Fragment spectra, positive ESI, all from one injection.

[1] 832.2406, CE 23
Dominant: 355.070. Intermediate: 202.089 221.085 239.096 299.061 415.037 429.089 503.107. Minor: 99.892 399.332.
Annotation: Reads as siloxane background ion. Eluted at 1622 s.

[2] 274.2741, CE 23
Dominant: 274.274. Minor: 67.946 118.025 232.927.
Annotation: Best ion formula, uncertain: C16H36NO2+. A better scan would help confirm this. Eluted at 1621 s.

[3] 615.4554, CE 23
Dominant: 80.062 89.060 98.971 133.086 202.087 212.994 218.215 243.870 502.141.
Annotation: Reads as multiply charged ion. This ion alone may not settle the call. The spectrum may be mixed. Eluted at 1621 s.

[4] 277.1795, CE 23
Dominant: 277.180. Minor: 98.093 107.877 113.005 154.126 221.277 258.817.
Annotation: Ion formula C17H25O3+; adduct and structure open. A better scan would help confirm this. Eluted at 1619 s.

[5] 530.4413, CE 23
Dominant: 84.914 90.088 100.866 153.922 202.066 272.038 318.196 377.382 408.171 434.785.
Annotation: Best ion formula, uncertain: C30H60NO6+. A better scan would help confirm this. Some main peaks are unassigned, so the spectrum may be mixed. Eluted at 1618 s.

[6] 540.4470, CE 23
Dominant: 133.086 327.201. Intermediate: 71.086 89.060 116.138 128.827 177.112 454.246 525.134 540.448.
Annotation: [M+NH4]+ of C28H58O8; a weak lead is CCCCCCCCCCCCCCOCCOCCOCCOCCOCCOCCOCCO or something close to it. Eluted at 1618 s.
Possible structures for C28H58O8 [M+NH4]+ (probability): CCCCCCCCCCCCCCOCCOCCOCCOCCOCCOCCOCCO, p=0.45 | not listed, p=0.55
Annotated peaks: 71.086 C5H11+ | 327.201 C14H31O8+ | 540.448 C28H62NO8+ precursor

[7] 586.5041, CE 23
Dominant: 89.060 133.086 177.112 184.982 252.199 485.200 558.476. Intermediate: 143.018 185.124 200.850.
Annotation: Best ion formula, uncertain: C34H68NO6+. A better scan would help confirm this. Some main peaks are unassigned, so the spectrum may be mixed. Eluted at 1624 s.

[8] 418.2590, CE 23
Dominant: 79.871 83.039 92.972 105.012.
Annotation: Best ion formula, uncertain: C24H36NO5+. A better scan would help confirm this. Eluted at 1620 s.

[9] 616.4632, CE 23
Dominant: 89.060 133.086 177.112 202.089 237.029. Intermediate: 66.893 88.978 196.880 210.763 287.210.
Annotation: Ion formula C30H66NO11+; adduct and structure open. A better scan would help confirm this. Eluted at 1619 s.

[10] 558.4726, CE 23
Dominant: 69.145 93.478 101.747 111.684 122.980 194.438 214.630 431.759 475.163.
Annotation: Best ion formula, uncertain: C32H64NO6+. A better scan would help confirm this. Some main peaks are unassigned, so the spectrum may be mixed. Eluted at 1622 s.

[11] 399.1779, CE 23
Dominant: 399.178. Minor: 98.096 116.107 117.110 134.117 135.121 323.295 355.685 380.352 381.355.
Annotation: Not annotated. Eluted at 1623 s.

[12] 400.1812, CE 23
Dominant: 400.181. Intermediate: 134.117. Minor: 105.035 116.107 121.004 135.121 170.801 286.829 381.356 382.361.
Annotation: No confident match or formula. Eluted at 1623 s.

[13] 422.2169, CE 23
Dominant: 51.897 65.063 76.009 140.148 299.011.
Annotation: Best ion formula, uncertain: C22H32NO7+. This ion alone may not settle the call. Some main peaks are unassigned, so the spectrum may be mixed. Eluted at 1619 s.

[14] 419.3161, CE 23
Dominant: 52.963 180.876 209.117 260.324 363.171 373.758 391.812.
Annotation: Best ion formula, uncertain: C26H43O4+. A better scan would help confirm this. Some main peaks are unassigned, so the spectrum may be mixed. The spectrum may be mixed. Eluted at 1625 s.

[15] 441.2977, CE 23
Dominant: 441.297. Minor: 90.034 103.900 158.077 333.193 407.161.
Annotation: Best ion formula, uncertain: C26H42NaO4+. This ion alone may not settle the call. The spectrum may be mixed. Eluted at 1618 s.

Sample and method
Organism: Homo sapiens
Instrument: Thermo Orbitrap Exploris 240
Run details: treatment: HCMV infection (TB40/E-GFP); strain: HFF-hTERT fibroblasts; material: cultured fibroblast cells; time: 48 hours post infection; sample source: Primary human fibroblast cells (HFF)
Title: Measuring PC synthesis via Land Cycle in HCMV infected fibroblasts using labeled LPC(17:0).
